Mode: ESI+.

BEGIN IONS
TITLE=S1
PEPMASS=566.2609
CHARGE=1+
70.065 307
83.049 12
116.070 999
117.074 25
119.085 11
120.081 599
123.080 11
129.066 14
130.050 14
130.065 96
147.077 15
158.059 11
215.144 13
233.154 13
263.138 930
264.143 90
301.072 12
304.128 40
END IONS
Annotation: Ion formula probably C29H36N5O7+. (p = 0.77). Observed at 137 s.
Peak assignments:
- 263.138 = C14H19N2O3+
- 130.065 = C9H8N+
- 120.081 = C8H10N+
- 116.070 = C5H10NO2+
- 70.065 = C4H8N+

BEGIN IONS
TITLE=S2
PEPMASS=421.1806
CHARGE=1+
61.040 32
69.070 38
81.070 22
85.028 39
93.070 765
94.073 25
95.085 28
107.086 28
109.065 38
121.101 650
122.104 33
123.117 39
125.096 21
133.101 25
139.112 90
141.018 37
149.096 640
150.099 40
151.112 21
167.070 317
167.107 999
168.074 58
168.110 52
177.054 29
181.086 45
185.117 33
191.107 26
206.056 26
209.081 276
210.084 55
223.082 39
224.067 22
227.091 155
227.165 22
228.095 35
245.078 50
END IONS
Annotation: Ion formula probably C17H29N2O10+. This ion alone may not settle the call. (p = 0.58). Observed at 142 s.
Peak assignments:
- 227.091 = C11H15O5+ (C6H14N2O5 lost)
- 209.081 = C11H13O4+
- 181.086 = C10H13O3+
- 167.107 = C10H15O2+
- 167.070 = C9H11O3+
- 149.096 = C10H13O+
- 139.112 = C9H15O+
- 121.101 = C9H13+
- 93.070 = C7H9+

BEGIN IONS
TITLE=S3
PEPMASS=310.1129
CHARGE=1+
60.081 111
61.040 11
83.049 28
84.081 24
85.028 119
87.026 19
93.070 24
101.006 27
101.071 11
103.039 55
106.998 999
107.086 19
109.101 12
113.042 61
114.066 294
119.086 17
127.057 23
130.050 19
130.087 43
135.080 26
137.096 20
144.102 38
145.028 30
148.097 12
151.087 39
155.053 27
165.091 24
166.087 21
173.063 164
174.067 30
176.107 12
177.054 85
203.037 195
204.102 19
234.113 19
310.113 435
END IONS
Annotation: Fragments with one fitting formula: 114.066 C4H8N3O+, 103.039 C4H7O3+, 85.028 C4H5O2+, 60.081 C3H10N+. Observed at 146 s.

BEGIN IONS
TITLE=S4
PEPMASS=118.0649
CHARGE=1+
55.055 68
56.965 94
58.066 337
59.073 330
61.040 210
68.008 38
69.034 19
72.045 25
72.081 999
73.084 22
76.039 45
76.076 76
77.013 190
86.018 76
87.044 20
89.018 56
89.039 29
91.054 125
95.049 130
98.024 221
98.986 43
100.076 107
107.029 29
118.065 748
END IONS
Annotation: Ion formula probably C8H8N+. Observed at 143 s.

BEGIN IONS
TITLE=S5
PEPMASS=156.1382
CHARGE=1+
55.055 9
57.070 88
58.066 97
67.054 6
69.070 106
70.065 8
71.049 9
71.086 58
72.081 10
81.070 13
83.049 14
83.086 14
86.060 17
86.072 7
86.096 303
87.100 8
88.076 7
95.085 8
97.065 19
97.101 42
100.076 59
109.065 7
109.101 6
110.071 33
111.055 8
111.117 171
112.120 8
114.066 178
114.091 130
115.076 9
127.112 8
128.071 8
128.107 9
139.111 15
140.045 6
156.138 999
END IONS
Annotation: A weak lead: FA 9:1 amide, C9H17NO, [M+H]+. (p = 0.65). Observed at 138 s.
Peak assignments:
- 156.138 = C9H18NO+ (precursor)
- 139.111 = C9H15O+ (NH3 lost)
- 114.091 = C6H12NO+ (C3H6 lost)
- 111.117 = C8H15+ (CH3NO lost)
- 100.076 = C5H10NO+ (C4H8 lost)
- 97.101 = C7H13+ (C2H5NO lost)
- 97.065 = C6H9O+ (C3H9N lost)
- 86.096 = C5H12N+ (C4H6O lost)
- 86.060 = C4H8NO+ (C5H10 lost)
- 83.086 = C6H11+ (C3H7NO lost)
- 83.049 = C5H7O+ (C4H11N lost)
- 81.070 = C6H9+ (C3H9NO lost)
- 71.086 = C5H11+ (C4H7NO lost)
- 69.070 = C5H9+ (C4H9NO lost)
- 58.066 = C3H8N+ (C6H10O lost)
- 57.070 = C4H9+ (C5H9NO lost)

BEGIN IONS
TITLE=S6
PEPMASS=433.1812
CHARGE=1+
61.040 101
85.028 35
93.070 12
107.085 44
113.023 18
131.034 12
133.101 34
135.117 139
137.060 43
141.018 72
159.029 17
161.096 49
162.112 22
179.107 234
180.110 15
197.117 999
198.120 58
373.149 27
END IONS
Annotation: Ion formula probably C18H29N2O10+. This ion alone may not settle the call. (p = 0.64). Observed at 145 s.
Peak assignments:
- 197.117 = C11H17O3+
- 179.107 = C11H15O2+
- 161.096 = C11H13O+
- 141.018 = C6H5O4+
- 137.060 = C8H9O2+
- 135.117 = C10H15+
- 107.085 = C8H11+

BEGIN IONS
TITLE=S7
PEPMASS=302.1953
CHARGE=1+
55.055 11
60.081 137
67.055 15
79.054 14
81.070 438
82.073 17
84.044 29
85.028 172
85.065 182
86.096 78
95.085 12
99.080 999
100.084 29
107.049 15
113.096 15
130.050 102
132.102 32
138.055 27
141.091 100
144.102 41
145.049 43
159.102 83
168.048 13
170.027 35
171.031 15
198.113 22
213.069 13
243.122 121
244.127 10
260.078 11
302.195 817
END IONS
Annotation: Likely formula C15H27NO5 ([M+H]+, ion C15H28NO5+). (p = 0.86). Observed at 139 s.
Peak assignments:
- 302.195 = C15H28NO5+ (precursor)
- 243.122 = C12H19O5+ (C3H9N lost)
- 159.102 = C8H15O3+ (C7H13NO2 lost)
- 145.049 = C6H9O4+ (C9H19NO lost)
- 144.102 = C7H14NO2+ (C8H14O3 lost)
- 141.091 = C8H13O2+ (C7H15NO3 lost)
- 130.050 = C5H8NO3+ (C10H20O2 lost)
- 99.080 = C6H11O+
- 86.096 = C5H12N+
- 85.065 = C5H9O+
- 85.028 = C4H5O2+
- 81.070 = C6H9+
- 60.081 = C3H10N+

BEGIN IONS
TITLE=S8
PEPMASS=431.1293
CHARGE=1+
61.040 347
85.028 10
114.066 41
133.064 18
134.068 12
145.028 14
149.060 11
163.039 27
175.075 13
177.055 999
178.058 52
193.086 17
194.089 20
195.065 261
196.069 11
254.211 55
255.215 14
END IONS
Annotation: Ranked ion formulas (unconfirmed): C17H23N2O11+, score 0.85. If right, neutral C17H22N2O11, [M+H]+. Under C17H23N2O11+: peaks explained: 195.065 C10H11O4+, 177.055 C10H9O3+. Observed at 142 s.

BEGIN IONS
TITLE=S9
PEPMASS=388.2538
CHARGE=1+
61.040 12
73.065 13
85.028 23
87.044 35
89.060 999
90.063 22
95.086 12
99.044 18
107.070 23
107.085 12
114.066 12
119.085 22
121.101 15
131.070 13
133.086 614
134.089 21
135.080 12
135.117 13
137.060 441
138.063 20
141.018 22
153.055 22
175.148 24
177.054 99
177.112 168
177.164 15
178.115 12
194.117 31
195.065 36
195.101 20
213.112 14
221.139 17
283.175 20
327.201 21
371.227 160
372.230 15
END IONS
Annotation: Likely Octaethylene glycol, OCCOCCOCCOCCOCCOCCOCCOCCO (C16H34O9, [M+NH4]+). Likely class: Organooxygen compounds. (p = 0.89). Observed at 147 s.
Peak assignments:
- 371.227 = C16H35O9+ (NH3 lost)
- 177.112 = C8H17O4+ from *CCOCCOCCOCCO
- 177.054 = C10H9O3+
- 137.060 = C8H9O2+
- 133.086 = C6H13O3+ from *CCOCCOCCO
- 89.060 = C4H9O2+ from *CCOCCO
Candidates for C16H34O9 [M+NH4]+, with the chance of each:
- Octaethylene glycol, OCCOCCOCCOCCOCCOCCOCCOCCO 0.89
- none of these 0.11

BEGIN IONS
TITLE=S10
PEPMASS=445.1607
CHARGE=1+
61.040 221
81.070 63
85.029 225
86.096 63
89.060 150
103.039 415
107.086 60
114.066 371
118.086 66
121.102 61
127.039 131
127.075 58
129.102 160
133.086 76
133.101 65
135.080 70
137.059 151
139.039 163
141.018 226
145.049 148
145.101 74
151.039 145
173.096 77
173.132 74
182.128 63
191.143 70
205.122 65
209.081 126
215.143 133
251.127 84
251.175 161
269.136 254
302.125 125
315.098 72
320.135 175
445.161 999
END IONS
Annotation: [M+Na]+ of C17H30N2O8S; best candidate, uncertain: CC(C)(CO)C(O)C(=O)NCCC(=O)NCCSC(=O)CC(O)CCC(=O)O. This ion alone may not settle the call. (p = 0.60). Observed at 146 s.
Peak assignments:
- 445.161 = C17H30N2NaO8S+ (precursor)
- 315.098 = C11H20N2NaO5S+ (C6H10O3 lost)
- 269.136 = C12H22NaO5+ (C5H8N2O3S lost)
- 251.175 = C14H23N2O2+ (C3H7NaO6S lost)
- 251.127 = C14H19O4+ (C3H11N2NaO4S lost)
- 215.143 = C15H19O+
- 209.081 = C11H13O4+
- 205.122 = C13H17O2+
- 191.143 = C13H19O+
- 173.132 = C13H17+
- 173.096 = C12H13O+
- 151.039 = C8H7O3+
- 145.101 = C11H13+
- 145.049 = C6H9O4+
- 141.018 = C6H5O4+
- 139.039 = C7H7O3+
- 137.059 = C8H9O2+
- 135.080 = C9H11O+
- 133.101 = C10H13+
- 133.086 = C6H13O3+
- 129.102 = C6H13N2O+
- 127.075 = C7H11O2+
- 127.039 = C6H7O3+
- 121.102 = C9H13+
- 118.086 = C5H12NO2+
- 107.086 = C8H11+
- 103.039 = C4H7O3+
- 89.060 = C4H9O2+
- 86.096 = C5H12N+
- 85.029 = C4H5O2+
- 81.070 = C6H9+

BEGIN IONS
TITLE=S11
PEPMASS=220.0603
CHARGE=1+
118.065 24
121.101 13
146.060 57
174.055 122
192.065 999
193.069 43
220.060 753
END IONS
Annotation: [M+H]+ of C11H9NO4; best candidate, uncertain: 4-hydroxy-8-methoxyquinoline-2-carboxylic acid, COc1cccc2c(O)cc(C(=O)O)nc12. Likely class: Quinolines and derivatives. (p = 0.56). Observed at 140 s.
Peak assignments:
- 220.060 = C11H10NO4+ (precursor)
- 192.065 = C10H10NO3+ (CO lost)
- 174.055 = C10H8NO2+ (CH2O2 lost)
- 146.060 = C9H8NO+ (C2H2O3 lost)
Candidates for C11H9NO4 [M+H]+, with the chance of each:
- 4-hydroxy-8-methoxyquinoline-2-carboxylic acid, COc1cccc2c(O)cc(C(=O)O)nc12 0.56
- none of these 0.44

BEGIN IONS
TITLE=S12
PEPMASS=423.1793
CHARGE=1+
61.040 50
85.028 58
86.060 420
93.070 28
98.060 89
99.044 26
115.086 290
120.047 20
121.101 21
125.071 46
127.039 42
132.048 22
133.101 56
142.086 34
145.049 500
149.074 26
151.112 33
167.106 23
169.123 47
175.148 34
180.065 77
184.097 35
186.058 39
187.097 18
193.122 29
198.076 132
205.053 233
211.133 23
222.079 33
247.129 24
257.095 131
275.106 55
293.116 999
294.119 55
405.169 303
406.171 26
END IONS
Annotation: [M+H]+ of C17H30N2O8S; best candidate, uncertain: CC(C)(CO)C(O)C(=O)NCCC(=O)NCCSC(=O)CC(O)CCC(=O)O. (p = 0.66). Observed at 145 s.
Peak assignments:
- 405.169 = C17H29N2O7S+ (H2O lost)
- 293.116 = C11H21N2O5S+ (C6H10O3 lost)
- 275.106 = C11H19N2O4S+ (C6H12O4 lost)
- 257.095 = C11H17N2O3S+ (C6H14O5 lost)
- 205.053 = C8H13O4S+
- 198.076 = C9H12NO4+
- 180.065 = C9H10NO3+
- 169.123 = C10H17O2+
- 145.049 = C6H9O4+
- 133.101 = C10H13+
- 127.039 = C6H7O3+
- 125.071 = C6H9N2O+
- 115.086 = C5H11N2O+
- 98.060 = C5H8NO+
- 86.060 = C4H8NO+
- 85.028 = C4H5O2+
Candidates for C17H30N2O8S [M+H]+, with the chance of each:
- CC(C)(CO)C(O)C(=O)NCCC(=O)NCCSC(=O)CC(O)CCC(=O)O 0.66
- none of these 0.34

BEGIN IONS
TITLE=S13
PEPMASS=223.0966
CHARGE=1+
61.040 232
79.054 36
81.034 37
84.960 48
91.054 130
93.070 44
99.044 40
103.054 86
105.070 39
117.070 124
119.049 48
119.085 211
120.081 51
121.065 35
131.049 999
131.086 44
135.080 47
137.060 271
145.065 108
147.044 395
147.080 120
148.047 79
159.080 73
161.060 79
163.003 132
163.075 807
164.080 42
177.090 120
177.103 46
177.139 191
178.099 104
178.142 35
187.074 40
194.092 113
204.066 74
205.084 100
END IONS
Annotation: Likely formula C12H14O4 ([M+H]+, ion C12H15O4+). (p = 0.87). Observed at 137 s.
Peak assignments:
- 178.099 = C11H14O2+•
- 163.075 = C10H11O2+ (C2H4O2 lost)
- 161.060 = C10H9O2+ (C2H6O2 lost)
- 159.080 = C11H11O+ (CH2O2 + H2O lost)
- 147.080 = C10H11O+ (C2H4O3 lost)
- 147.044 = C9H7O2+ (C3H8O2 lost)
- 145.065 = C10H9O+ (C2H6O3 lost)
- 137.060 = C8H9O2+ (C4H6O2 lost)
- 135.080 = C9H11O+ (C3H4O3 lost)
- 131.086 = C10H11+ (C2H4O4 lost)
- 131.049 = C9H7O+ (C3H8O3 lost)
- 119.085 = C9H11+ (C3H4O4 lost)
- 119.049 = C8H7O+ (C4H8O3 lost)
- 117.070 = C9H9+ (C3H6O4 lost)
- 103.054 = C8H7+ (C4H8O4 lost)
- 99.044 = C5H7O2+ (C7H8O2 lost)
- 93.070 = C7H9+ (C5H6O4 lost)
- 91.054 = C7H7+ (C5H8O4 lost)
Candidates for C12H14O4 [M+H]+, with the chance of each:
- coniferyl acetate, COc1cc(C=CCOC(C)=O)ccc1O 0.11
- none of these 0.89

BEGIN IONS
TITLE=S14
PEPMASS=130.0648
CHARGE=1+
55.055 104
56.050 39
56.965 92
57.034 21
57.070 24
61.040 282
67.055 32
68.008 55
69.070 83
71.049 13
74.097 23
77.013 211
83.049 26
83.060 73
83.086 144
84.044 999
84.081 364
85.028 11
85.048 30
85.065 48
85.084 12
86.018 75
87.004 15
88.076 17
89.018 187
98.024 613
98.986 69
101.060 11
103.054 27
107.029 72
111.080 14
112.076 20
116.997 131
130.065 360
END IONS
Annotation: Ion formula probably C9H8N+. May be an in-source fragment. Much of the strong signal is not assigned to this ion. Observed at 138 s.

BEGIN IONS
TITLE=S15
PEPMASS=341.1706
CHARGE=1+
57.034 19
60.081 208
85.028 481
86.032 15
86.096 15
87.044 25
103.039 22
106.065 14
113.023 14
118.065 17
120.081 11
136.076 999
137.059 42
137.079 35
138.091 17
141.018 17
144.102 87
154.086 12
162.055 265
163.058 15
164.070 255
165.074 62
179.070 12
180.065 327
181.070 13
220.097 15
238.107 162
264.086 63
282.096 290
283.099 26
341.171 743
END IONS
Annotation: Ion formula probably C16H25N2O6+. (p = 0.66). Observed at 139 s.
Peak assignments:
- 341.171 = C16H25N2O6+ (precursor)
- 282.096 = C13H16NO6+ (C3H9N lost)
- 264.086 = C13H14NO5+ (C3H11NO lost)
- 238.107 = C12H16NO4+ (C4H9NO2 lost)
- 180.065 = C9H10NO3+ (C7H15NO3 lost)
- 164.070 = C9H10NO2+ (C7H15NO4 lost)
- 162.055 = C9H8NO2+ (C7H17NO4 lost)
- 144.102 = C7H14NO2+ (C9H11NO4 lost)
- 137.059 = C8H9O2+
- 136.076 = C8H10NO+
- 85.028 = C4H5O2+
- 60.081 = C3H10N+

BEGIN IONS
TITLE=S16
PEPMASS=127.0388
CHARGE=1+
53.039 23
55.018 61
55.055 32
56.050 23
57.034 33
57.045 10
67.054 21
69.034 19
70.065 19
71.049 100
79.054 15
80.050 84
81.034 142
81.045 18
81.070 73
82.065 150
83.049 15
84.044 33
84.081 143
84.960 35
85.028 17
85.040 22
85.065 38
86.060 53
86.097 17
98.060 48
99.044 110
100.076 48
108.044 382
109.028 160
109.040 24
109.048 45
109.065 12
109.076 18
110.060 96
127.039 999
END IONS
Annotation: Neutral losses: H2O to 109.028, CO to 99.044, CH2O2 to 81.034. Fragments with one fitting formula: 109.028 C6H5O2+, 99.044 C5H7O2+, 85.040 C3H5N2O+, 81.034 C5H5O+, 71.049 C4H7O+, 69.034 C4H5O+, 67.054 C5H7+, 57.034 C3H5O+, 55.055 C4H7+, 55.018 C3H3O+, 53.039 C4H5+. Observed at 144 s.

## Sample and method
Sample origin: Homo sapiens
Mass spectrometer: Q Exactive
Preparation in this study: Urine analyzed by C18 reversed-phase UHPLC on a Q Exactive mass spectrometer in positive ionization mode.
Material: urine
Method: C18 RP-UHPLC positive mode, Q Exactive
Clinical group: type 1 diabetes
Dataset: SEED Grants - - Urine
Tags: GNPS, Urine, SEED Grants, Metabolomics
